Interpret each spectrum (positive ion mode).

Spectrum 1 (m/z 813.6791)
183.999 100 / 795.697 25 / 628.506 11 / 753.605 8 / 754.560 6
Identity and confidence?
Ion formula probably C47H94N2O6P+. A better scan would help confirm this. Retention time: 3848 s.

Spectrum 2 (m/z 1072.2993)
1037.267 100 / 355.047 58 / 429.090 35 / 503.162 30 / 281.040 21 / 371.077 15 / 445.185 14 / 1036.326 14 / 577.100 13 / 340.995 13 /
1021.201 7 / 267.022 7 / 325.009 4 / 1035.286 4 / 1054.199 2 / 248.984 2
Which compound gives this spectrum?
Neutral losses: H2O + NH3 to 1037.267, HCl to 1036.326. Formula: undetermined. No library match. Retention time: 3379 s.

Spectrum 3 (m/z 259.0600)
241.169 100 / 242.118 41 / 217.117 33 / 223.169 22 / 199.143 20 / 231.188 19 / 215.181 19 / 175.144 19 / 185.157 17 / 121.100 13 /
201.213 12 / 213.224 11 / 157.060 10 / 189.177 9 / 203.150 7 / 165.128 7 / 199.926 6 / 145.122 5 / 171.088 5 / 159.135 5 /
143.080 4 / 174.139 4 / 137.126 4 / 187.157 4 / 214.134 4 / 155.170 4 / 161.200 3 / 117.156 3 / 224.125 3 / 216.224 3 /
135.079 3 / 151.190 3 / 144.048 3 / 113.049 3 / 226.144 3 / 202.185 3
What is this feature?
By mass alone: 157.060 C6H9N2O3+. Formula: undetermined. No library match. Retention time: 4679 s.

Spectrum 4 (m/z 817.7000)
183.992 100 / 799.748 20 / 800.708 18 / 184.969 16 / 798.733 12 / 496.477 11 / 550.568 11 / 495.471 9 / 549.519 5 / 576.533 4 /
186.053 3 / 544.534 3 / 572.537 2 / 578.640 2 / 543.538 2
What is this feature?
Ion formula probably C47H96N2O6P+. The selected precursor is its M+2 isotope peak. Retention time: 4059 s.

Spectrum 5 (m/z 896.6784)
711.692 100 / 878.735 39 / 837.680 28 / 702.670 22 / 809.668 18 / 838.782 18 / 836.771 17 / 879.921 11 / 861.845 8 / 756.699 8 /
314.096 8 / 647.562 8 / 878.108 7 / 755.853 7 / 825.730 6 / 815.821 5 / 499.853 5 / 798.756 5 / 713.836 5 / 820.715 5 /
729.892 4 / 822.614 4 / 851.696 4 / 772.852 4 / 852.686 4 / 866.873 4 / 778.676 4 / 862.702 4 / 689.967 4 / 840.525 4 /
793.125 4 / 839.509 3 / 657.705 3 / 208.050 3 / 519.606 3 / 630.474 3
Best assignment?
Ion formula probably C49H95NNaO11+. Another ion of the same compound would help confirm this. Retention time: 3460 s.

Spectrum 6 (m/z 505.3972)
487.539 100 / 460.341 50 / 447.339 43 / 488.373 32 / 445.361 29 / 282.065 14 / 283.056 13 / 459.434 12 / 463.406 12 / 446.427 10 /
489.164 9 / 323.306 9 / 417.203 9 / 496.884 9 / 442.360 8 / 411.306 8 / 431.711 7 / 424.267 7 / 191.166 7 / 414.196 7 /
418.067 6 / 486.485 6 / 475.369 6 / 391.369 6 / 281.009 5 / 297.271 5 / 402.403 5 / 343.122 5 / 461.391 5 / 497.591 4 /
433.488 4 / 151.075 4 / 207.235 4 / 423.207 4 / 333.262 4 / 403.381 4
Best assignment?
Neutral losses: NH3 to 488.373, C2H7N to 460.341. Formula: undetermined. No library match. Retention time: 3529 s.

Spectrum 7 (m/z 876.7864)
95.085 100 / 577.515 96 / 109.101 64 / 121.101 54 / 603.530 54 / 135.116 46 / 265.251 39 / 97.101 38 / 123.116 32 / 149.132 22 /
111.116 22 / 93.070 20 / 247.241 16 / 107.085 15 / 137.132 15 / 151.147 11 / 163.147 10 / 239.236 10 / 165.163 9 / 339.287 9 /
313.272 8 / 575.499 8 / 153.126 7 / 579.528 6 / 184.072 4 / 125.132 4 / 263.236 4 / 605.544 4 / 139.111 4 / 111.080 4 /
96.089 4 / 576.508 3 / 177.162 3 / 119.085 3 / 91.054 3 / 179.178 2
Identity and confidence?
By mass alone: 135.116 C10H15+, 121.101 C9H13+, 109.101 C8H13+, 97.101 C7H13+, 95.085 C7H11+. Formula: undetermined. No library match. Retention time: 4345 s.

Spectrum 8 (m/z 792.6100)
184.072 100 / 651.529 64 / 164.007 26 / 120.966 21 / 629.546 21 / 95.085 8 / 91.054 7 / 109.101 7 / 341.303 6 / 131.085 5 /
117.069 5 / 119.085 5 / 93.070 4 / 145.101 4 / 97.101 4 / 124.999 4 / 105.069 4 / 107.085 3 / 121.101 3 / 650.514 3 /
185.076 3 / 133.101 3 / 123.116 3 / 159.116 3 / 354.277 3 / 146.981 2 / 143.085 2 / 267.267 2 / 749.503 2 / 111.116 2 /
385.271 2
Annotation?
By mass alone: 109.101 C8H13+, 95.085 C7H11+, 91.054 C7H7+. Formula: undetermined. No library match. Retention time: 3341 s.

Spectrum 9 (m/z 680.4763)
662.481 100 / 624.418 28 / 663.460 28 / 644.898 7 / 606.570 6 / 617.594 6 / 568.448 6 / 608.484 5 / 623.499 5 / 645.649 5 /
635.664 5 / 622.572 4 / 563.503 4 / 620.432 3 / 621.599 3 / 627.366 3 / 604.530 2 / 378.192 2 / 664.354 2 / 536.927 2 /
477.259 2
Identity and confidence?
Neutral losses: C4H8 to 624.418. Ion formula probably C42H67NO4P+. Another ion of the same compound would help confirm this. Retention time: 4614 s.

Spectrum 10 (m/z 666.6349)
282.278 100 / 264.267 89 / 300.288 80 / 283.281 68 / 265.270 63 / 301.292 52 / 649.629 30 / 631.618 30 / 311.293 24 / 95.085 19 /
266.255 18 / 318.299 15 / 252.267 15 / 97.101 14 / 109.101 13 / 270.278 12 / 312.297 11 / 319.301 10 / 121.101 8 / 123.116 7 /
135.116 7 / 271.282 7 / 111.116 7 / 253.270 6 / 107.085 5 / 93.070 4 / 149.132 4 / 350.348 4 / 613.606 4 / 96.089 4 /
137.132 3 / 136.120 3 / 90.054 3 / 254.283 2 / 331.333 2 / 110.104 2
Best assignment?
A weak lead: Cer 42:1;O3, C42H83NO4, [M+H]+. A better scan would help confirm this. Retention time: 3647 s.

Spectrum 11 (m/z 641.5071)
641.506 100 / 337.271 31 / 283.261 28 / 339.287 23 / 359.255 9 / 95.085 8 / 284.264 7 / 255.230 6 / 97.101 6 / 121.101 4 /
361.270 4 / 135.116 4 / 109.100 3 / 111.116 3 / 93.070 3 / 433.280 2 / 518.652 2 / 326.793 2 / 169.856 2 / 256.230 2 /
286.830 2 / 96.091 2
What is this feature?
Ion formula probably C39H70NaO5+. Retention time: 3430 s.

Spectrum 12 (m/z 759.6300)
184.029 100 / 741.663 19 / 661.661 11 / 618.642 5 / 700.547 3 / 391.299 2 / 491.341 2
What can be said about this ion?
Ion formula probably C43H88N2O6P+. A better scan would help confirm this. Retention time: 3549 s.

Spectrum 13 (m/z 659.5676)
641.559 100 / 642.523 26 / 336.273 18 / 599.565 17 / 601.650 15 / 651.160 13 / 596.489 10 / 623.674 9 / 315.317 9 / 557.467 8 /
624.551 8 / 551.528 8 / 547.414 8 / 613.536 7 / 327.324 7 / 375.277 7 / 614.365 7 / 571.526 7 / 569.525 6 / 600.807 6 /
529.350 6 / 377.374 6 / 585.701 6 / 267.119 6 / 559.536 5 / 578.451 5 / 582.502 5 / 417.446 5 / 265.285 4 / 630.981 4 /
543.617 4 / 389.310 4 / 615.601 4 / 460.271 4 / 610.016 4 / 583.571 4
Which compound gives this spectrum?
Neutral losses: H2O to 641.559. Ranked ion formulas (unconfirmed): C41H75N2O4+ 0.90. The first would be C41H74N2O4 as [M+H]+. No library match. Retention time: 3577 s.

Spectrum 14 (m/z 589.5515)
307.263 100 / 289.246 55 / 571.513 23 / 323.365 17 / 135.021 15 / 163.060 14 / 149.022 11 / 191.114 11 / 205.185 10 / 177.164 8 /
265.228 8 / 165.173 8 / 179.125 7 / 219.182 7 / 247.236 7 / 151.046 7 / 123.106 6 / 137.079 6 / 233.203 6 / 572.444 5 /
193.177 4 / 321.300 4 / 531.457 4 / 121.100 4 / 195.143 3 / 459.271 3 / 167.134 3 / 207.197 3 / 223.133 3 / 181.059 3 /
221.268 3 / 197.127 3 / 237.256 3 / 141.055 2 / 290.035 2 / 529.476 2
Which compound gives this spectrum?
Fragment formulas: 323.365 C23H47+, 307.263 C20H35O2+. Ion formula probably C39H73O3+. Retention time: 4319 s.

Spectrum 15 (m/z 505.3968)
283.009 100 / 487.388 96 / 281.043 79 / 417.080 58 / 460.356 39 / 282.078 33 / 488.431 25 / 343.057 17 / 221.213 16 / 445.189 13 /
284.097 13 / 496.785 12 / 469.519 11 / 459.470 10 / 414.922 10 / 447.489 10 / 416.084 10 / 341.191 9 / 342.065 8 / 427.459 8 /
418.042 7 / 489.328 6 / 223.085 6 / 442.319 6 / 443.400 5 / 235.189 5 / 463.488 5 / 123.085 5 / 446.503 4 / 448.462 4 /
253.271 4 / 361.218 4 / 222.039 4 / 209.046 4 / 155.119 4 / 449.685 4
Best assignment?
Neutral losses: H2O to 487.388. Peaks explained: 487.388 C30H51N2O3+, 235.189 C12H27O4+. Ion formula probably C30H53N2O4+. Some main peaks are unassigned, so the spectrum may be mixed. Retention time: 3745 s.

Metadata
Sample origin: Mus musculus
Acquired on: LTQ Orbitrap Velos
This injection: material: lung; time: 2 days; method: lipidomics LC-MS/MS positive mode, LTQ Orbitrap Velos
Data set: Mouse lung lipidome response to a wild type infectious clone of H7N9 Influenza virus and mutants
Tags: omics, lipidomics, H7N9
